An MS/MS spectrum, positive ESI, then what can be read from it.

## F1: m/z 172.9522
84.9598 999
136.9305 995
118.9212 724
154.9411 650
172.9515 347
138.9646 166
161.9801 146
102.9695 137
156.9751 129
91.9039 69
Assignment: Precursor loses H2O to 154.9411, H2S to 138.9646, 2 H2O to 136.9305, 3 H2O to 118.9212. Formula: undetermined. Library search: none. RT = 0.3 min

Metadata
Sample origin: Ceratotherium simum simum
Acquired on: maXis
Preparation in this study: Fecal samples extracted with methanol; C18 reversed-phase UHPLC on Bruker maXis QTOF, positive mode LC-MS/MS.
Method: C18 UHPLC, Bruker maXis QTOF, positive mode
Extract: methanol
Material: feces
Title: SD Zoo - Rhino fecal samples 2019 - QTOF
